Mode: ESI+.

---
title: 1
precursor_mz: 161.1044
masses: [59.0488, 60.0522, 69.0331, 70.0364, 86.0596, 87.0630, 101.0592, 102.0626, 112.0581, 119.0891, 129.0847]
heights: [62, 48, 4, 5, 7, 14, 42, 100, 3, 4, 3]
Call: Formula: undetermined. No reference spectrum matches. The spectrum may be mixed. Retention time: 4.2 min. Collision energy 35.

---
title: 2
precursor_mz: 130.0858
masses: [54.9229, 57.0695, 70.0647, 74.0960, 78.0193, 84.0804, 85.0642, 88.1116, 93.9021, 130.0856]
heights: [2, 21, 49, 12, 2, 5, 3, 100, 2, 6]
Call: C6H12NO2+; most likely C6H11NO2 as [M+H]+. No structure assigned. The spectrum may be mixed. Retention time: 4.2 min. Collision energy 35.

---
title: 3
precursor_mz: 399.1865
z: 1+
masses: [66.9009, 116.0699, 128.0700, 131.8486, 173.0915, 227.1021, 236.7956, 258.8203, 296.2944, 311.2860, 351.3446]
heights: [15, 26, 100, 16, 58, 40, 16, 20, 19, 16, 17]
annotation: [null, "C5H10NO2+", "C6H10NO2+", null, "C7H13N2O3+", "C10H15N2O4+", null, null, null, null, null]
Call: C17H27N4O7+; most likely C17H26N4O7 as [M+H]+. No structure assigned. Likely class: Polypeptides. Confidence 0.78. Retention time: 4.2 min. Collision energy 35.

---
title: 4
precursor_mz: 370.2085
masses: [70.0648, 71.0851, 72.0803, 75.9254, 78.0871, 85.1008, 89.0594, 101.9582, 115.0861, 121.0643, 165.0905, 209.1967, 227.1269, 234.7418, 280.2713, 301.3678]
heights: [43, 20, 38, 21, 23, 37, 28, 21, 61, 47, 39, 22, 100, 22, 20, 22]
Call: Formula: undetermined. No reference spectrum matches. The spectrum may be mixed. Retention time: 4.2 min. Collision energy 35.

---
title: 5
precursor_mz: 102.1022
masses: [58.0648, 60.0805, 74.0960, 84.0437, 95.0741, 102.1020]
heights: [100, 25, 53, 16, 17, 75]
annotation: ["C3H8N+ (CH4N2 lost)", "C3H10N+ (CH2N2 lost)", null, null, null, "C4H12N3+ (precursor)"]
Call: C4H12N3+; most likely C4H11N3 as [M+H]+. No structure assigned. Confidence 0.82. The spectrum may be mixed. Retention time: 4.2 min. Collision energy 35.

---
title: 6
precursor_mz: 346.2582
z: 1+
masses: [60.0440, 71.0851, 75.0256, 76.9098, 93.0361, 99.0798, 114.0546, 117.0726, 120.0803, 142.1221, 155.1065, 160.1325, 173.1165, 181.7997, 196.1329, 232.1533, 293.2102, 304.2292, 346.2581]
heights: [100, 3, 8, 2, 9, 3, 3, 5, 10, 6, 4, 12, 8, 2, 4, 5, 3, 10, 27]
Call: Formula candidates: C18H36NO5+ (63% of fragment height). Assuming C18H36NO5+: assigned ions: 232.1533 C11H22NO4+, 173.1165 C9H17O3+, 160.1325 C8H18NO2+, 142.1221 C8H16NO+, 120.0803 C8H10N+, 60.0440 C2H6NO+. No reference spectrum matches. Retention time: 4.2 min. Collision energy 35.

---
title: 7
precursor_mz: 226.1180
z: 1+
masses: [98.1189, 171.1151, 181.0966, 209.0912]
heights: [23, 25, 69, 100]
annotation: [null, null, "C9H13N2O2+ (CH3NO lost)", "C10H13N2O3+ (NH3 lost)"]
Call: Ion formula probably C10H16N3O3+. Confidence 0.83. Retention time: 4.2 min. Collision energy 35.

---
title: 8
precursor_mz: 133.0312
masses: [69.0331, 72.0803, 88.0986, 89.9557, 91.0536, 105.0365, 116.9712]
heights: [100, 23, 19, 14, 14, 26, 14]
annotation: ["C4H5O+ (CH4OS lost)", null, null, null, null, "C4H9OS+ (CO lost)", null]
Call: The ion is C5H9O2S+. This scan alone may not settle the call. Confidence 0.95. Retention time: 4.2 min. Collision energy 35.

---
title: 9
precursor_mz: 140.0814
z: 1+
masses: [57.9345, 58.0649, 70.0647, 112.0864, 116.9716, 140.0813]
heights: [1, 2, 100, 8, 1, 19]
annotation: [null, null, "C4H8N+ (C2H2N2O lost)", "C5H10N3+ (CO lost)", null, "C6H10N3O+ (precursor)"]
Call: C6H10N3O+; most likely C6H9N3O as [M+H]+. No structure assigned. Confidence 0.71. Retention time: 4.2 min. Collision energy 35.

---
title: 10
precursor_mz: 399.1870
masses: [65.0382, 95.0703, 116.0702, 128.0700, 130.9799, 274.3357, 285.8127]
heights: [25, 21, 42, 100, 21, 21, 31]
annotation: ["C5H5+", null, "C5H10NO2+", "C6H10NO2+", null, null, null]
Call: C17H27N4O7+; most likely C17H26N4O7 as [M+H]+. No structure assigned. Likely class: Polypeptides. This scan alone may not settle the call. Confidence 0.77. Retention time: 4.3 min. Collision energy 35.

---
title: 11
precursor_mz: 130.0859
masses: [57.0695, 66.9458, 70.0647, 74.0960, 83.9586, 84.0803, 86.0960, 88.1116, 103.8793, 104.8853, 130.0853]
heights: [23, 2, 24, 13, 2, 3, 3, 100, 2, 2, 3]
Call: C6H12NO2+; most likely C6H11NO2 as [M+H]+. No structure assigned. The spectrum may be mixed. Retention time: 4.3 min. Collision energy 35.

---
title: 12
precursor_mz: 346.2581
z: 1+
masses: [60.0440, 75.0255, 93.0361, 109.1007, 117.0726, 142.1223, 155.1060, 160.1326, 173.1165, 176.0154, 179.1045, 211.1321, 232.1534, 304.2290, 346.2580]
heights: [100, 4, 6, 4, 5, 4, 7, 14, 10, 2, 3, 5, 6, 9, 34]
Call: Formula candidates: C18H36NO5+ (63% of fragment height). The first would be C18H35NO5 as [M+H]+. Assuming C18H36NO5+: assigned ions: 232.1534 C11H22NO4+, 173.1165 C9H17O3+, 160.1326 C8H18NO2+, 155.1060 C9H15O2+, 109.1007 C8H13+, 60.0440 C2H6NO+. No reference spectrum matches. Retention time: 4.3 min. Collision energy 35.

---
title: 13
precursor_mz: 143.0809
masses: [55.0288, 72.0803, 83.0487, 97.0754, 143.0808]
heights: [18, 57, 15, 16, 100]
annotation: ["C2H3N2+ (C4H8O2 lost)", "C4H10N+ (C2HNO2 lost)", "C5H7O+ (CH4N2O lost)", "C5H9N2+ (CH2O2 lost)", "C6H11N2O2+ (precursor)"]
Call: C6H11N2O2+; most likely C6H10N2O2 as [M+H]+. No structure assigned. Confidence 0.78. Retention time: 4.3 min. Collision energy 35.

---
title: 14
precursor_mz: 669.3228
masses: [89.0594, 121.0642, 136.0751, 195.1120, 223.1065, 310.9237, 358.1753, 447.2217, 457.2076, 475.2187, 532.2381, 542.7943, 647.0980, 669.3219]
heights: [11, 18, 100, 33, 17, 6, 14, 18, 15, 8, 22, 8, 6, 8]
annotation: [null, "C8H9O+", "C8H10NO+", "C10H15N2O2+", "C11H15N2O3+", null, null, "C22H31N4O6+", null, null, "C25H34N5O8+", null, null, "C33H45N6O9+ (precursor)"]
Call: Ion formula probably C33H45N6O9+. Confidence 0.61. Retention time: 4.3 min. Collision energy 35.
Chance of each structure for C33H44N6O9 [M+H]+: CC(C)CC(NC(=O)C1CCC(=O)N1)C(=O)NC(CO)C(=O)NC(Cc1ccc(O)cc1)C(=O)NCC(=O)NCCc1ccc(O)cc1 (in silico), p=0.15; other, p=0.85

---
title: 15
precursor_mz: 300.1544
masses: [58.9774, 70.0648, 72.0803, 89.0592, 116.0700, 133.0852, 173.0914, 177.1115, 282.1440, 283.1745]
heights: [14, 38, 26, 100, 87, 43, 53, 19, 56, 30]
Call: Neutral losses: H2O to 282.1440. Formula: undetermined. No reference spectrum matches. The spectrum may be mixed. Retention time: 4.3 min. Collision energy 35.

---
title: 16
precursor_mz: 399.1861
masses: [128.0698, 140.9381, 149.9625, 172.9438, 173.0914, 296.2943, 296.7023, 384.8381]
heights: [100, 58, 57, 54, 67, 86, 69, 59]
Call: Ion formula probably C17H27N4O7+. This scan alone may not settle the call. Much of the strong signal is not assigned to this ion. Retention time: 4.3 min. Collision energy 35.

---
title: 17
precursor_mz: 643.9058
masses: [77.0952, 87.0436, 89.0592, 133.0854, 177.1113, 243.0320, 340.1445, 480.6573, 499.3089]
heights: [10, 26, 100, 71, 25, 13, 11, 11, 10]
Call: Formula: undetermined. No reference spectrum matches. The spectrum may be mixed. Retention time: 4.3 min. Collision energy 35.

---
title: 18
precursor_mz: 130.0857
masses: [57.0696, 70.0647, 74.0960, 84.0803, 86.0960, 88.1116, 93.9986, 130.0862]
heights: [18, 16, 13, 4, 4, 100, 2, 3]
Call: C6H12NO2+; most likely C6H11NO2 as [M+H]+. No structure assigned. The spectrum may be mixed. Retention time: 4.3 min. Collision energy 35.

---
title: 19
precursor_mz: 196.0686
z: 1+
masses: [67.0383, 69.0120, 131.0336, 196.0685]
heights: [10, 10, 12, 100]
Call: Ion formula probably C6H11N3NaO3+. This ion alone may not settle the call. Retention time: 4.3 min. Collision energy 35.

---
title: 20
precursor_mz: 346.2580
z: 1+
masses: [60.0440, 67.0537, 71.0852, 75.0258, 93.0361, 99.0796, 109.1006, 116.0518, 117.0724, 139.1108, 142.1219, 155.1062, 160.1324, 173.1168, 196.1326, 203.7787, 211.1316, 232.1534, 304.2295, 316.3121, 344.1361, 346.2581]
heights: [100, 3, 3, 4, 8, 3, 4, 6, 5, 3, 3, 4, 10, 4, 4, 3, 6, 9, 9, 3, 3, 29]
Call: Formula candidates: C18H36NO5+ (60% of fragment height). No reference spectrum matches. Retention time: 4.3 min. Collision energy 35.

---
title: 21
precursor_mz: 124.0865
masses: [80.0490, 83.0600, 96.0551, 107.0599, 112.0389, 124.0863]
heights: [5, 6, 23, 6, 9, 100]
annotation: ["C5H6N+ (CH4N2 lost)", "C4H7N2+ (C2H3N lost)", "C4H6N3+ (C2H4 lost)", "C6H7N2+ (NH3 lost)", null, "C6H10N3+ (precursor)"]
Call: C6H10N3+; most likely C6H9N3 as [M+H]+. No structure assigned. Confidence 0.74. Retention time: 4.3 min. Collision energy 35.
Chance of each structure for C6H9N3 [M+H]+: 5-cyclopropyl-1H-pyrazol-3-amine, Nc1cc(C2CC2)[nH]n1, p=0.26; (1-ethylpyrazol-4-yl)methanimine, CCn1cc(C=N)cn1, p=0.04; other, p=0.70

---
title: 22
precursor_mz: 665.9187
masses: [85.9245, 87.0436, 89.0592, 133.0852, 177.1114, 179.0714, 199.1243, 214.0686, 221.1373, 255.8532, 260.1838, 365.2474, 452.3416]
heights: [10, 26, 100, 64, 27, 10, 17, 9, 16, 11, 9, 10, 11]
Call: Formula: undetermined. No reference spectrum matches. The spectrum may be mixed. Retention time: 4.3 min. Collision energy 35.

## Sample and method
Mass spectrometer: Obitrap ID-X Tribrid
Sample metadata: run type: pooled QC; method: HILIC, positive ESI, metabolomics; material: Bone
Study: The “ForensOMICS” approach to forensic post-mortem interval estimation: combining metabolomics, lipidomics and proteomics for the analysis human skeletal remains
